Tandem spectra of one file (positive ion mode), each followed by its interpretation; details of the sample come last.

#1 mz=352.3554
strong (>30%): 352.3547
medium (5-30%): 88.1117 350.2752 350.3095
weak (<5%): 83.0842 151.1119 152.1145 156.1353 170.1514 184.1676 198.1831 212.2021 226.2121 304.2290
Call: Best ion formula, uncertain: C23H46NO+. Eluted at 684 s.

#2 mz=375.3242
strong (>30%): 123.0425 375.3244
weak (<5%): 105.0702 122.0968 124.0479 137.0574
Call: C25H43O2+; most likely C25H42O2 as [M+H]+. No structure assigned. Eluted at 690 s.
Fragment ions: 375.3244 C25H43O2+ precursor | 137.0574 C8H9O2+ | 123.0425 C7H7O2+
Structure candidates for C25H42O2 [M+H]+, most likely first: 2-nonadecylcyclohexa-2,5-diene-1,4-dione, CCCCCCCCCCCCCCCCCCCC1=CC(=O)C=CC1=O: 29% | 2-nonadec-1-enylbenzene-1,3-diol, CCCCCCCCCCCCCCCCCC=Cc1c(O)cccc1O: 19% | 2-(4,8,12-trimethyltridecyl)-3,4-dihydro-2H-chromen-6-ol, CC(C)CCCC(C)CCCC(C)CCCC1CCc2cc(O)ccc2O1: 4% | not listed: 48%

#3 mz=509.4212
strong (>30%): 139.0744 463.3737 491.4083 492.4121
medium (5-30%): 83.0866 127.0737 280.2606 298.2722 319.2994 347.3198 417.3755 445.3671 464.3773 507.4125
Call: C31H57O5+; most likely C31H56O5 as [M+H]+. No structure assigned. This scan alone may not settle the call. Eluted at 709 s.
Fragment ions: 491.4083 C31H55O4+ loss of H2O | 463.3737 C29H51O4+ loss of C2H6O | 445.3671 C29H49O3+ loss of C2H8O2 | 319.2994 C22H39O+ | 139.0744 C8H11O2+ | 127.0737 C7H11O2+ | 83.0866 C6H11+

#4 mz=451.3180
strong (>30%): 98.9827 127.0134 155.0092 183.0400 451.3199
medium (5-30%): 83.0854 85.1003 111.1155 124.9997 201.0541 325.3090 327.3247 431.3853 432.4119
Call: C23H48O6P+; most likely C23H47O6P as [M+H]+. No structure assigned. Eluted at 703 s.
Fragment ions: 451.3199 C23H48O6P+ precursor | 327.3247 C21H43O2+ | 325.3090 C21H41O2+ | 183.0400 C5H12O5P+ | 155.0092 C3H8O5P+ | 127.0134 C2H8O4P+ | 124.9997 C2H6O4P+ | 111.1155 C8H15+ | 98.9827 H4O4P+ | 85.1003 C6H13+ | 83.0854 C6H11+
Structure candidates for C23H47O6P [M+H]+, most likely first: CCCCCCCCC=CCCCCCCCCOCC(O)COP(=O)(O)OCC (in silico): 15% | not listed: 85%

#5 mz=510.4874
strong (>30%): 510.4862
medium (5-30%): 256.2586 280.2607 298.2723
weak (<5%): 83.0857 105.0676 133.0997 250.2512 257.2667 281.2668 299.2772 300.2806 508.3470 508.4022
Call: C32H64NO3+; most likely C32H63NO3 as [M+H]+. No structure assigned. Eluted at 699 s.
Fragment ions: 510.4862 C32H64NO3+ precursor | 298.2723 C18H36NO2+ | 280.2607 C18H34NO+ | 256.2586 C16H34NO+ | 250.2512 C17H32N+ | 133.0997 C10H13+ | 105.0676 C8H9+ | 83.0857 C6H11+

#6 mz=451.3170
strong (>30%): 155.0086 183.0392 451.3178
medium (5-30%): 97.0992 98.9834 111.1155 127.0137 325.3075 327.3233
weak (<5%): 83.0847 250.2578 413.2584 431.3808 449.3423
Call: C23H48O6P+; most likely C23H47O6P as [M+H]+. No structure assigned. This scan alone may not settle the call. Eluted at 704 s.
Fragment ions: 451.3178 C23H48O6P+ precursor | 327.3233 C21H43O2+ | 325.3075 C21H41O2+ | 183.0392 C5H12O5P+ | 155.0086 C3H8O5P+ | 127.0137 C2H8O4P+ | 111.1155 C8H15+ | 98.9834 H4O4P+ | 97.0992 C7H13+ | 83.0847 C6H11+
Structure candidates for C23H47O6P [M+H]+, most likely first: CCCCCCCCC=CCCCCCCCCOCC(O)COP(=O)(O)OCC (in silico): 10% | not listed: 90%

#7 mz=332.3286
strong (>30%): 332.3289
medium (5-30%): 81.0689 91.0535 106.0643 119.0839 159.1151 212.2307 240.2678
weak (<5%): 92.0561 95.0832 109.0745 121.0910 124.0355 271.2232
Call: Best ion formula, uncertain: C23H42N+. This scan alone may not settle the call. Eluted at 717 s.
Fragment ions: 332.3289 C23H42N+ precursor | 240.2678 C16H34N+ loss of C7H8 | 159.1151 C12H15+ | 119.0839 C9H11+ | 106.0643 C7H8N+ | 95.0832 C7H11+ | 91.0535 C7H7+ | 81.0689 C6H9+

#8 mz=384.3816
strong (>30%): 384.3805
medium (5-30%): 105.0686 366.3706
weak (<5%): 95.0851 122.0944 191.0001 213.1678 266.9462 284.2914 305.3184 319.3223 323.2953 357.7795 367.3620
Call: Best ion formula, uncertain: C24H50NO2+. Eluted at 715 s.

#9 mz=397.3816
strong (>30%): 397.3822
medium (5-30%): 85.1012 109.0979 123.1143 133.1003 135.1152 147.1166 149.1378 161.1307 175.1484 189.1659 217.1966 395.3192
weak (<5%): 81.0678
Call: Best ion formula, uncertain: C29H49+. Eluted at 682 s.
Fragment ions: 397.3822 C29H49+ precursor | 175.1484 C13H19+ | 161.1307 C12H17+ | 147.1166 C11H15+ | 135.1152 C10H15+ | 133.1003 C10H13+ | 123.1143 C9H15+ | 85.1012 C6H13+ | 81.0678 C6H9+

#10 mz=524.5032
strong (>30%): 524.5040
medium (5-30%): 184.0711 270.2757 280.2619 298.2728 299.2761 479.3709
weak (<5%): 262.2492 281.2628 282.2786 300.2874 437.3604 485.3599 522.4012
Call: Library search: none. Formula: undetermined. Eluted at 721 s.

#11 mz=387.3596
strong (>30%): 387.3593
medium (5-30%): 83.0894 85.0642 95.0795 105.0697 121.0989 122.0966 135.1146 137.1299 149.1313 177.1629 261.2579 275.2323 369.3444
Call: Best ion formula, uncertain: C27H47O+. This scan alone may not settle the call. Eluted at 681 s.

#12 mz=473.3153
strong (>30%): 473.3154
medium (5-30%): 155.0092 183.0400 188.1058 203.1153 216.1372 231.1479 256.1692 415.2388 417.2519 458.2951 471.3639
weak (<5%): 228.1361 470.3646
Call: Ion formula C29H46O3P+; adduct and structure open. This scan alone may not settle the call. Eluted at 704 s.

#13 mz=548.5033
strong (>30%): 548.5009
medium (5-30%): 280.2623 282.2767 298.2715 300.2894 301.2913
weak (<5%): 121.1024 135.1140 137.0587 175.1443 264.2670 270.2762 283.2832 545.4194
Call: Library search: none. Formula candidates: C35H66NO3+ 0.48. Eluted at 705 s.

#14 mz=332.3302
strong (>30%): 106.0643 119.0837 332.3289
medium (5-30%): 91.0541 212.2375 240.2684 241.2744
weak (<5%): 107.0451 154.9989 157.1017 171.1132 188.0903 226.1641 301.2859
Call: Best ion formula, uncertain: C23H42N+. Eluted at 718 s.
Fragment ions: 332.3289 C23H42N+ precursor | 301.2859 C22H37+ loss of CH5N | 240.2684 C16H34N+ loss of C7H8 | 212.2375 C14H30N+ | 119.0837 C9H11+ | 106.0643 C7H8N+ | 91.0541 C7H7+

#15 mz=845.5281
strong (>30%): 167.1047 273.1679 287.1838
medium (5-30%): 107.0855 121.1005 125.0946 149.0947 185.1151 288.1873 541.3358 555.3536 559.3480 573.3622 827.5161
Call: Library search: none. Formula: undetermined. Losses from the precursor: H2O to 827.5161. Fragments with one fitting formula: 121.1005 C9H13+, 107.0855 C8H11+. Eluted at 713 s.

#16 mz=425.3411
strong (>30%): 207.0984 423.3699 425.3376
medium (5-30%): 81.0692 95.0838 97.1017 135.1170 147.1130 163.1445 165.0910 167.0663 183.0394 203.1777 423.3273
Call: Best ion formula, uncertain: C29H45O2+. This spectrum alone may not be enough to confirm it. Eluted at 703 s.

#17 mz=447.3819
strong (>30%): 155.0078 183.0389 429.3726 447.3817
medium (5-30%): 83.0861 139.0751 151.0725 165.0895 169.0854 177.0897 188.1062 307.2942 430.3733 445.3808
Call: C29H51O3+; most likely C29H50O3 as [M+H]+. No structure assigned. Eluted at 685 s.
Fragment ions: 447.3817 C29H51O3+ precursor | 429.3726 C29H49O2+ loss of H2O | 307.2942 C21H39O+ | 177.0897 C11H13O2+ | 169.0854 C9H13O3+ | 165.0895 C10H13O2+ | 151.0725 C9H11O2+ | 139.0751 C8H11O2+ | 83.0861 C6H11+
Structure candidates for C29H50O3 [M+H]+, most likely first: Tocopherylquinone, CC1=C(C)C(=O)C(CCC(C)(O)CCCC(C)CCCC(C)CCCC(C)C)=C(C)C1=O: 47% | CCCCCCCCCCCCCCCCC(C)(O)CCC1=C(C)C(=O)C(C)=C(C)C1=O: 11% | not listed: 42%

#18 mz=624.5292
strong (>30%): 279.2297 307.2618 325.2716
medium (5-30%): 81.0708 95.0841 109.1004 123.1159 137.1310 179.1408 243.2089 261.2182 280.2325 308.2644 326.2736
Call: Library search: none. Formula: undetermined. Fragments with one fitting formula: 81.0708 C6H9+. Eluted at 720 s.

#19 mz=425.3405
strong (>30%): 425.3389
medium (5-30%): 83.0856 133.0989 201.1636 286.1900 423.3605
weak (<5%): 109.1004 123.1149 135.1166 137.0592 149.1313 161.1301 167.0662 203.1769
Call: Best ion formula, uncertain: C29H45O2+. Eluted at 700 s.
Fragment ions: 425.3389 C29H45O2+ precursor | 203.1769 C15H23+ | 201.1636 C15H21+ | 161.1301 C12H17+ | 149.1313 C11H17+ | 137.0592 C8H9O2+ | 135.1166 C10H15+ | 133.0989 C10H13+ | 123.1149 C9H15+ | 109.1004 C8H13+ | 83.0856 C6H11+

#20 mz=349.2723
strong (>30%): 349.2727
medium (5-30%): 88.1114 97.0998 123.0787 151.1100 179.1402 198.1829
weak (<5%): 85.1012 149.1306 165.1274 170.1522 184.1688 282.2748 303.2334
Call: Best ion formula, uncertain: C22H37O3+. Eluted at 685 s.
Fragment ions: 349.2727 C22H37O3+ precursor | 179.1402 C12H19O+ | 165.1274 C11H17O+ | 151.1100 C10H15O+ | 149.1306 C11H17+ | 123.0787 C8H11O+ | 97.0998 C7H13+ | 85.1012 C6H13+
Structure candidates for C22H36O3 [M+H]+, most likely first: 13-(5-pentylfuran-2-yl)tridec-8-enoic acid, CCCCCc1ccc(CCCCC=CCCCCCCC(=O)O)o1: 15% | not listed: 85%

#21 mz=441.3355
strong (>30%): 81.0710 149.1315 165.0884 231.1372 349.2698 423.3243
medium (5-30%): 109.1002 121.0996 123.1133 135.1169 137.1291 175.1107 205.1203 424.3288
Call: C29H45O3+; most likely C29H44O3 as [M+H]+. No structure assigned. Likely class: Prenol lipids. Eluted at 683 s.
Fragment ions: 423.3243 C29H43O2+ loss of H2O | 349.2698 C22H37O3+ loss of C7H8 | 231.1372 C15H19O2+ | 205.1203 C13H17O2+ | 175.1107 C12H15O+ | 165.0884 C10H13O2+ | 149.1315 C11H17+ | 135.1169 C10H15+ | 121.0996 C9H13+ | 109.1002 C8H13+
Structure candidates for C29H44O3 [M+H]+, most likely first: Vatiquinone, CC(C)=CCCC(C)=CCCC(C)=CCCC(C)(O)CCC1=C(C)C(=O)C(C)=C(C)C1=O: 34% | 13'-hydroxy-alpha-tocotrienol, CC(=CCCC(C)=CCCC(C)=CCCC1(C)CCc2c(C)c(O)c(C)c(C)c2O1)CO: 6% | not listed: 60%

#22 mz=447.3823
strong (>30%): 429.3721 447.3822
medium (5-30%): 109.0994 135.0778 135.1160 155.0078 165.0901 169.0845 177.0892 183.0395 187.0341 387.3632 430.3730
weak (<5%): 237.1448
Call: C29H51O3+; most likely C29H50O3 as [M+H]+. No structure assigned. Eluted at 688 s.
Fragment ions: 447.3822 C29H51O3+ precursor | 429.3721 C29H49O2+ loss of H2O | 387.3632 C27H47O+ loss of C2H4O2 | 237.1448 C14H21O3+ | 177.0892 C11H13O2+ | 169.0845 C9H13O3+ | 165.0901 C10H13O2+ | 135.1160 C10H15+ | 135.0778 C9H11O+ | 109.0994 C8H13+
Structure candidates for C29H50O3 [M+H]+, most likely first: Tocopherylquinone, CC1=C(C)C(=O)C(CCC(C)(O)CCCC(C)CCCC(C)CCCC(C)C)=C(C)C1=O: 47% | CCCCCCCCCCCCCCCCC(C)(O)CCC1=C(C)C(=O)C(C)=C(C)C1=O: 13% | CC1=C(C)C(=O)C(CCC(C)CCCC(C)CCCC(C)CCCC(C)(C)O)=C(C)C1=O: 5% | not listed: 35%

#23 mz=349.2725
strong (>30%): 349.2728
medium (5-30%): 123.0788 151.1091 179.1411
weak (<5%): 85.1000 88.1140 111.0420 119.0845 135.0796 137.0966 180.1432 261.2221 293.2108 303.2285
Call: Best ion formula, uncertain: C22H37O3+. Eluted at 683 s.
Fragment ions: 349.2728 C22H37O3+ precursor | 303.2285 C20H31O2+ loss of C2H6O | 293.2108 C18H29O3+ loss of C4H8 | 179.1411 C12H19O+ | 151.1091 C10H15O+ | 137.0966 C9H13O+ | 135.0796 C9H11O+ | 123.0788 C8H11O+ | 119.0845 C9H11+ | 111.0420 C6H7O2+ | 85.1000 C6H13+
Structure candidates for C22H36O3 [M+H]+, most likely first: 13-(5-pentylfuran-2-yl)tridec-8-enoic acid, CCCCCc1ccc(CCCCC=CCCCCCCC(=O)O)o1: 5% | CCCC=Cc1oc(CCCCCCCCCCC(=O)O)c(C)c1C: 3% | 12,15-Epoxy-13,14-dimethyleicosa-10,12,14-trienoic acid, CCCCCc1oc(C=CCCCCCCCCC(=O)O)c(C)c1C: 3% | not listed: 89%

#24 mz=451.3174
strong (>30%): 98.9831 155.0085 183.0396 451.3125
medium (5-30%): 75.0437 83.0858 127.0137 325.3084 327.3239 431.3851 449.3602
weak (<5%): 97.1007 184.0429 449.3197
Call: C23H48O6P+; most likely C23H47O6P as [M+H]+. No structure assigned. This scan alone may not settle the call. Eluted at 702 s.
Fragment ions: 451.3125 C23H48O6P+ precursor | 327.3239 C21H43O2+ | 325.3084 C21H41O2+ | 183.0396 C5H12O5P+ | 155.0085 C3H8O5P+ | 127.0137 C2H8O4P+ | 98.9831 H4O4P+ | 97.1007 C7H13+ | 83.0858 C6H11+ | 75.0437 C3H7O2+
Structure candidates for C23H47O6P [M+H]+, most likely first: CCCCCCCCC=CCCCCCCCCOCC(O)COP(=O)(O)OCC (in silico): 10% | not listed: 90%

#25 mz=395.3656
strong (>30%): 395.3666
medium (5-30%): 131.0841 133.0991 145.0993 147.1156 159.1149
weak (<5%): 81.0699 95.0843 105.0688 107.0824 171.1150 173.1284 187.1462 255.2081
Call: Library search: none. Formula: undetermined. Fragments with one fitting formula: 81.0699 C6H9+. Eluted at 693 s.

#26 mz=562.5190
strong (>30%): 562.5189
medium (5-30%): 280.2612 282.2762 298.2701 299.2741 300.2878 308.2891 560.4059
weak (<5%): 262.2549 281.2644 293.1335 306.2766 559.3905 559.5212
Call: A weak lead: Cer 36:3;O2, C36H67NO3, [M+H]+. Eluted at 720 s.
Fragment ions: 562.5189 C36H68NO3+ precursor | 308.2891 C20H38NO+ | 306.2766 C20H36NO+ | 300.2878 C18H38NO2+ | 298.2701 C18H36NO2+ | 282.2762 C18H36NO+ | 280.2612 C18H34NO+

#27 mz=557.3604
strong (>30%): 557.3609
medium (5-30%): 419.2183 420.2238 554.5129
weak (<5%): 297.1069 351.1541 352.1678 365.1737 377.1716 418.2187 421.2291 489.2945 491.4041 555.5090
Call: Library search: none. Formula: undetermined. Losses from the precursor: C5H8 to 489.2945. Eluted at 710 s.

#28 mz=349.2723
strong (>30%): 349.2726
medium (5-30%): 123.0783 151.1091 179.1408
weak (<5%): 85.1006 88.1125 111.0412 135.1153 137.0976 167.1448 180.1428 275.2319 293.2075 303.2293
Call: Best ion formula, uncertain: C22H37O3+. This scan alone may not settle the call. Eluted at 682 s.
Fragment ions: 349.2726 C22H37O3+ precursor | 303.2293 C20H31O2+ loss of C2H6O | 293.2075 C18H29O3+ loss of C4H8 | 275.2319 C19H31O+ loss of C3H6O2 | 179.1408 C12H19O+ | 151.1091 C10H15O+ | 135.1153 C10H15+ | 123.0783 C8H11O+ | 85.1006 C6H13+

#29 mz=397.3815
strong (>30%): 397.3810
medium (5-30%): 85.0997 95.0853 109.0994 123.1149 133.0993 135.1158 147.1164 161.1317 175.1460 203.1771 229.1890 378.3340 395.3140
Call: Best ion formula, uncertain: C29H49+. Eluted at 683 s.
Fragment ions: 397.3810 C29H49+ precursor | 203.1771 C15H23+ | 175.1460 C13H19+ | 161.1317 C12H17+ | 147.1164 C11H15+ | 135.1158 C10H15+ | 133.0993 C10H13+ | 123.1149 C9H15+ | 109.0994 C8H13+ | 95.0853 C7H11+ | 85.0997 C6H13+

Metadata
Species: Mus musculus
Mass spectrometer: maXis
Study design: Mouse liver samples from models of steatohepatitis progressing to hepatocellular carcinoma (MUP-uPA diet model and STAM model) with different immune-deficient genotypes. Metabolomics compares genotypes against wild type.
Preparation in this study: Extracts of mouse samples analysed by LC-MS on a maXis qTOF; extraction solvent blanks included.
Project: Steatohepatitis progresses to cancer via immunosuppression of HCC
Tags: HCC, NAFLD, NASH
Repository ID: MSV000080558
